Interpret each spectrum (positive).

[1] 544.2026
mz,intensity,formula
89.060,13,C4H9O2+
109.029,6,C6H5O2+
133.086,7,C6H13O3+
153.055,9,C8H9O3+
165.091,3,
181.050,100,C9H9O4+
185.081,17,C9H13O4+
199.060,7,C9H11O5+
207.102,5,C12H15O3+
343.105,3,
Call: Tentatively COc1cc(C(=O)OCC2OC(Oc3cc(OC)c(OC)c(OC)c3)C(O)C(O)C2O)cc(OC)c1O or a related isomer (C24H30O13, [M+NH4]+). Estimated probability 0.53. Observed at 3.1 min.
Structure candidates for C24H30O13 [M+NH4]+, most likely first: COc1cc(C(=O)OCC2OC(Oc3cc(OC)c(OC)c(OC)c3)C(O)C(O)C2O)cc(OC)c1O, p=38%; something else, p=62%

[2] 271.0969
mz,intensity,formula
91.054,16,C7H7+
155.086,24,C12H11+
165.070,46,C13H9+
181.064,17,C13H9O+
183.080,60,C13H11O+
193.065,25,C14H9O+
211.075,71,C14H11O2+
221.061,22,C15H9O2+
239.070,16,C15H11O3+
271.096,100,precursor
Call: Tentatively COc1cc(C=Cc2ccc(O)c(C=O)c2)ccc1O or a related isomer (C16H14O4, [M+H]+). Class: Stilbenes. Estimated probability 0.50. Observed at 3.6 min.
Structure candidates for C16H14O4 [M+H]+, most likely first: COc1cc(C=Cc2ccc(O)c(C=O)c2)ccc1O, p=12%; COc1cc(C=Cc2ccc(O)cc2)cc(C=O)c1O (in silico), p=5%; something else, p=83%

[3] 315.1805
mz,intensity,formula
81.070,50,C6H9+
83.086,12,C6H11+
97.101,35,C7H13+
109.065,100,C7H9O+
125.096,50,C8H13O+
127.075,29,C7H11O2+
149.060,24,C9H9O2+
171.102,13,C9H15O3+
189.112,43,C9H17O4+
283.097,16,
Call: Ion C16H27O6+, likely [M+H]+ of C16H26O6; structure open. Estimated probability 0.81. Observed at 4.0 min.

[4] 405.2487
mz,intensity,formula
83.086,28,C6H11+
97.101,69,C7H13+
107.086,25,C8H11+
125.096,100,C8H13O+
171.102,25,C9H15O3+
189.112,77,C9H17O4+
217.144,70,C11H21O4+
227.128,38,C12H19O4+
245.139,65,C12H21O5+
387.239,46,C20H35O7+
Call: Tentative composition C20H37O8+. Observed at 3.8 min.

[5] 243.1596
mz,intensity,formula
59.050,3,
73.029,3,
81.070,5,C6H9+
95.086,12,C7H11+
105.070,19,C8H9+
123.081,71,C8H11O+
133.065,7,C9H9O+
133.101,3,
151.076,100,
197.117,7,C11H17O3+
Call: Ion C13H23O4+, likely [M+H]+ of C13H22O4; structure open. Estimated probability 0.92. Observed at 3.8 min.

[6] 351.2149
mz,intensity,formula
53.062,4,
61.938,4,
82.878,5,
95.049,5,C6H7O+
97.065,7,C6H9O+
99.044,6,C5H7O2+
109.065,8,C7H9O+
235.095,15,C11H16NaO4+
333.205,8,C18H30NaO4+
351.215,100,precursor
Call: Ion C18H32NaO5+, likely [M+Na]+ of C18H32O5; structure open. Another ion of the same compound would help confirm this. Estimated probability 0.77. Observed at 3.2 min.

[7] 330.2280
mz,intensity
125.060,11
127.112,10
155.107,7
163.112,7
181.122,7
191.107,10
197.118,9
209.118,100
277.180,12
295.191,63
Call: Ion C17H32NO5+, likely [M+NH4]+ of C17H28O5; structure open. Some main peaks are unassigned, so the spectrum may be mixed. Observed at 3.5 min.

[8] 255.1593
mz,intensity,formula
95.086,11,C7H11+
99.044,8,C5H7O2+
105.034,20,C7H5O+
121.101,8,C9H13+
123.081,13,C8H11O+
141.091,23,C8H13O2+
149.060,100,
151.076,9,C9H11O2+
169.086,45,C9H13O3+
209.154,10,C13H21O2+
Call: Ion formula C14H23O4+; adduct and structure open. Possibly formed in the source. Estimated probability 0.99. Observed at 3.2 min.

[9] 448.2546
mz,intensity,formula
97.101,19,C7H13+
123.080,50,C8H11O+
125.096,33,C8H13O+
151.076,14,C9H11O2+
187.097,18,C9H15O4+
189.112,33,C9H17O4+
227.128,100,C12H19O4+
243.123,38,C12H19O5+
245.139,44,C12H21O5+
413.217,42,C21H33O8+
Call: Tentative composition C21H38NO9+. Observed at 3.8 min.

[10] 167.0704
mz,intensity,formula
79.054,12,C6H7+
84.960,30,
85.065,14,C5H9O+
93.070,10,C7H9+
107.086,25,
109.065,18,C7H9O+
121.101,12,
123.044,9,C7H7O2+
149.096,11,
167.070,100,precursor
Call: Ion formula C9H11O3+; adduct and structure open. Possibly formed in the source. Estimated probability 1.00. Observed at 3.2 min.

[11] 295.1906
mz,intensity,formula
95.086,13,C7H11+
114.103,18,
125.060,27,C7H9O2+
127.112,18,C8H15O+
163.112,13,C11H15O+
191.107,13,C12H15O2+
192.175,27,
209.117,100,C12H17O3+
234.196,17,
251.223,36,
Call: Tentative composition C17H27O4+. Estimated probability 0.69. Observed at 3.5 min.

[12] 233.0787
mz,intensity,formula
79.055,4,C6H7+
81.070,6,C6H9+
95.086,7,C7H11+
105.070,7,C8H9+
109.101,3,C8H13+
123.081,27,C8H11O+
151.076,22,C9H11O2+
173.098,3,
175.111,4,
233.079,100,precursor
Call: Ion C11H14NaO4+, likely [M+Na]+ of C11H14O4; structure open. A better scan would help confirm this. Estimated probability 0.71. Observed at 3.1 min.
Structure candidates for C11H14O4 [M+Na]+, most likely first: COc1ccc(CCC(=O)O)cc1OC, p=22%; COc1ccc(OC)c(CCC(=O)O)c1, p=3%; something else, p=75%

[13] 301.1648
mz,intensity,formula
111.044,75,C6H7O2+
153.070,50,C12H9+
153.128,42,C10H17O+
163.112,100,C11H15O+
181.065,55,
181.122,96,C11H17O2+
191.107,54,C12H15O2+
227.129,92,C12H19O4+
241.087,75,
301.165,44,precursor
Call: Tentative composition C15H25O6+. Estimated probability 0.81. Observed at 3.1 min.

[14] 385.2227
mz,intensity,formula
67.055,14,C5H7+
83.086,12,C6H11+
95.086,100,C7H11+
97.101,35,C7H13+
109.101,17,C8H13+
125.096,36,C8H13O+
189.113,15,C9H17O4+
227.128,20,C12H19O4+
275.201,13,C18H27O2+
385.221,25,precursor
Call: Ion C20H33O7+, likely [M+H]+ of C20H32O7; structure open. A better scan would help confirm this. Estimated probability 0.71. Observed at 3.9 min.

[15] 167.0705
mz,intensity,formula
79.055,9,C6H7+
84.960,28,
85.065,7,C5H9O+
93.070,12,C7H9+
107.086,20,
109.065,15,C7H9O+
121.101,12,
123.044,9,C7H7O2+
149.096,10,
167.071,100,precursor
Call: Ion formula C9H11O3+; adduct and structure open. Estimated probability 0.99. Observed at 3.7 min.
Structure candidates, most likely first: COc1cc(CO)cc(OC)c1O as [M+H-H2O]+, p=6%; 2,4-Dimethoxybenzaldehyde, COc1ccc(C=O)c(OC)c1 as [M+H]+, p=4%; something else, p=90%

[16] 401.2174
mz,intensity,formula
83.086,10,C6H11+
97.065,100,C6H9O+
97.101,19,C7H13+
111.080,15,C7H11O+
125.096,30,C8H13O+
139.075,29,C8H11O2+
167.071,19,C9H11O3+
189.112,27,C9H17O4+
245.139,65,C12H21O5+
330.112,13,
Call: Tentative composition C20H33O8+. The call may need more than this one scan. Estimated probability 0.66. Observed at 3.4 min.

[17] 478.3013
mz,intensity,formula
55.055,12,C4H7+
59.050,100,C3H7O+
83.049,21,C5H7O+
101.060,11,C5H9O2+
125.096,6,C8H13O+
151.139,5,
191.107,11,C12H15O2+
214.897,6,
217.143,13,C11H21O4+
227.129,13,C12H19O4+
Call: Tentative composition C23H44NO9+. Estimated probability 0.52. Observed at 3.9 min.

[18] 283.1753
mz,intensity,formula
89.060,100,C4H9O2+ (piece *CCOCCO)
95.086,5,C7H11+
99.044,7,C5H7O2+
111.081,5,C7H11O+
121.028,5,C7H5O2+
133.086,35,C6H13O3+ (piece *CCOCCOCCO)
177.112,4,C8H17O4+ (piece *CCOCCOCCOCCO)
181.050,14,
223.133,5,
247.133,4,
Call: [M+H]+ of C12H26O7, probably Hexaethylene glycol, OCCOCCOCCOCCOCCOCCO. Estimated probability 0.82. Observed at 3.1 min.
Structure candidates for C12H26O7 [M+H]+, most likely first: Hexaethylene glycol, OCCOCCOCCOCCOCCOCCO, p=82%; something else, p=18%

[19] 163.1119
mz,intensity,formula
85.028,11,
93.070,8,C7H9+
103.054,39,C8H7+
105.034,68,C7H5O+
107.085,10,C8H11+
121.065,5,C8H9O+
121.101,5,C9H13+
131.049,100,
145.101,17,C11H13+
163.112,14,precursor
Call: Ion formula C11H15O+; adduct and structure open. Estimated probability 0.98. Observed at 3.5 min.

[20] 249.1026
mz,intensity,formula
105.034,20,C7H5O+
146.060,3,
179.086,5,C14H11+
182.097,30,C13H12N+
204.081,10,C15H10N+
206.097,5,C15H12N+
207.081,16,C15H11O+
222.091,3,
232.076,82,C16H10NO+
249.103,100,precursor
Call: [M+H]+ of C16H12N2O; best candidate, uncertain: 2-cyano-3,3-diphenylprop-2-enamide, N#CC(C(N)=O)=C(c1ccccc1)c1ccccc1. Estimated probability 0.52. Observed at 3.9 min.
Structure candidates for C16H12N2O [M+H]+, most likely first: 2-cyano-3,3-diphenylprop-2-enamide, N#CC(C(N)=O)=C(c1ccccc1)c1ccccc1, p=52%; 5-imino-3,4-diphenylpyrrol-2-one, N=C1NC(=O)C(c2ccccc2)=C1c1ccccc1, p=3%; something else, p=45%

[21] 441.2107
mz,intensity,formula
111.081,3,C7H11O+
125.096,6,C8H13O+
189.112,4,C9H17O4+
197.079,15,C8H14NaO4+
211.095,13,C9H16NaO4+
231.124,3,C11H19O5+
245.138,3,C12H21O5+
253.105,8,C11H18NaO5+
267.121,12,C12H20NaO5+
441.210,100,precursor
Call: Tentative composition C20H34NaO9+. Observed at 3.8 min.

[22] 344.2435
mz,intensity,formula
99.044,54,C5H7O2+
109.065,10,C7H9O+
127.112,24,C8H15O+
155.106,12,C9H15O2+
163.112,12,C11H15O+
205.122,64,
223.133,100,
273.186,15,C18H25O2+
291.196,55,C18H27O3+
309.206,68,C18H29O4+
Call: Ion C18H34NO5+, likely [M+NH4]+ of C18H30O5; structure open. Estimated probability 0.88. Observed at 3.7 min.

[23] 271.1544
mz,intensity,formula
107.086,41,C8H11+
109.101,41,C8H13+
111.044,64,C6H7O2+
119.049,39,C8H7O+
133.101,100,C10H13+
151.112,72,C10H15O+
165.070,86,
183.080,89,C13H11O+
211.076,79,
221.060,37,
Call: Ion formula C14H23O5+; adduct and structure open. A better scan would help confirm this. Estimated probability 0.91. Observed at 3.4 min.

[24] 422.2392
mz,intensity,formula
83.086,39,C6H11+
125.096,31,C8H13O+
143.070,32,C7H11O3+
175.097,42,C8H15O4+
213.112,100,C11H17O4+
217.107,51,C10H17O5+
227.128,77,C12H19O4+
231.123,34,C11H19O5+
245.139,60,C12H21O5+
387.202,62,C19H31O8+
Call: Tentative composition C19H36NO9+. Observed at 3.6 min.

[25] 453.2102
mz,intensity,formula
89.060,7,C4H9O2+
97.101,8,C7H13+
107.085,6,C8H11+
125.096,10,C8H13O+
189.111,6,C9H17O4+
209.079,84,C9H14NaO4+
211.094,6,C9H16NaO4+
265.106,29,C12H18NaO5+
267.120,10,C12H20NaO5+
453.210,100,precursor
Call: Ion C21H34NaO9+, likely [M+Na]+ of C21H34O9; structure open. Estimated probability 0.74. Observed at 3.8 min.

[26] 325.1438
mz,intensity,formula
85.029,22,C4H5O2+
107.049,100,C7H7O+
133.065,81,C9H9O+
147.045,20,C9H7O2+
147.081,29,C10H11O+
153.055,45,C8H9O3+
177.055,61,C10H9O3+
178.063,61,C10H10O3+•
191.070,34,C11H11O3+
325.144,94,precursor
Call: Ion formula C20H21O4+; adduct and structure open. A better scan would help confirm this. Estimated probability 0.97. Observed at 3.7 min.

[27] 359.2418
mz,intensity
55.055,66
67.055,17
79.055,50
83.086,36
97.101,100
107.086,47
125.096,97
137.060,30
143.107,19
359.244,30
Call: Fragments with one fitting formula: 143.107 C8H15O2+, 137.060 C8H9O2+, 125.096 C8H13O+, 107.086 C8H11+, 97.101 C7H13+, 83.086 C6H11+, 79.055 C6H7+, 67.055 C5H7+. Observed at 3.7 min.

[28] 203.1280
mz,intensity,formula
55.055,23,C4H7+
69.070,13,C5H9+
83.086,100,C6H11+
93.070,9,C7H9+
111.081,62,C7H11O+
129.091,12,C7H13O2+
139.076,45,C8H11O2+
157.086,46,C8H13O3+
157.123,12,C9H17O2+
203.128,31,precursor
Call: [M+H]+ of C10H18O4; best candidate, uncertain: 8-ethoxy-8-oxooctanoic acid, CCOC(=O)CCCCCCC(=O)O. Estimated probability 0.69. Observed at 3.6 min.
Structure candidates for C10H18O4 [M+H]+, most likely first: 8-ethoxy-8-oxooctanoic acid, CCOC(=O)CCCCCCC(=O)O, p=69%; Sebacic acid, O=C(O)CCCCCCCCC(=O)O, p=4%; something else, p=27%

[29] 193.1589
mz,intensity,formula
93.070,17,C7H9+
105.070,18,C8H9+
107.086,22,C8H11+
119.086,20,C9H11+
133.065,18,
133.101,35,C10H13+
135.117,100,C10H15+
161.060,27,
175.148,40,C13H19+
193.159,20,precursor
Call: Ion C13H21O+, likely [M+H]+ of C13H20O; structure open. Estimated probability 0.79. Observed at 3.6 min.
Structure candidates for C13H20O [M+H]+, most likely first: Ionone, CC(=O)C=CC1C(C)=CCCC1(C)C, p=7%; 1-(3-methyl-6-prop-1-en-2-ylcyclohex-2-en-1-yl)propan-2-one, C=C(C)C1CCC(C)=CC1CC(C)=O, p=5%; pseudoionone, CC(=O)C=CC=C(C)CCC=C(C)C, p=4%; something else, p=84%

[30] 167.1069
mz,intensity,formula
84.960,100,
85.065,46,C5H9O+
93.070,36,C7H9+
107.086,80,C8H11+
109.065,51,C7H9O+
121.101,46,C9H13+
123.044,28,C7H7O2+
125.096,28,C8H13O+
149.096,28,C10H13O+
167.107,41,precursor
Call: Ion formula C10H15O2+; adduct and structure open. Estimated probability 1.00. Observed at 4.0 min.

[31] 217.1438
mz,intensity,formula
55.055,19,C4H7+
67.055,11,C5H7+
79.054,10,C6H7+
83.086,23,C6H11+
97.101,82,C7H13+
107.086,40,C8H11+
125.096,100,C8H13O+
135.081,28,C9H11O+
153.091,21,C9H13O2+
217.144,28,precursor
Call: Tentatively azelaic acid monoethyl ester, CCOC(=O)CCCCCCCC(=O)O or a related isomer (C11H20O4, [M+H]+). Estimated probability 0.51. Observed at 4.0 min.
Structure candidates for C11H20O4 [M+H]+, most likely first: azelaic acid monoethyl ester, CCOC(=O)CCCCCCCC(=O)O, p=47%; Undecanedioic acid, O=C(O)CCCCCCCCCC(=O)O, p=3%; something else, p=50%

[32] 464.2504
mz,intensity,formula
97.101,22,C7H13+
125.096,28,C8H13O+
139.075,100,C8H11O2+
167.071,49,C9H11O3+
189.113,20,C9H17O4+
227.128,76,C12H19O4+
241.106,28,C12H17O5+
245.138,63,C12H21O5+
259.118,18,C12H19O6+
429.214,22,C21H33O9+
Call: Tentative composition C21H38NO10+. Observed at 3.6 min.

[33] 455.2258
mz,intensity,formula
83.086,2,C6H11+
97.101,5,C7H13+
107.086,2,C8H11+
125.096,11,C8H13O+
171.102,4,C9H15O3+
189.113,7,C9H17O4+
211.094,38,C9H16NaO4+
245.139,9,C12H21O5+
267.121,26,C12H20NaO5+
455.225,100,precursor
Call: Tentative composition C21H36NaO9+. Observed at 4.0 min.

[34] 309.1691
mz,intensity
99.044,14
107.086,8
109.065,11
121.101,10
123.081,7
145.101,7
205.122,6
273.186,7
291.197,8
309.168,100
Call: Fragments with one fitting formula: 145.101 C11H13+, 123.081 C8H11O+, 121.101 C9H13+, 109.065 C7H9O+, 107.086 C8H11+, 99.044 C5H7O2+. Candidate ion formulas, none certain: C17H25O5+ (score 0.17, explains 76%). Observed at 3.3 min.

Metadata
Species: Homo sapiens
MS platform: Q Exactive
Sample: material: skin swab
Project: Pharm vs Control Skin study
Accession: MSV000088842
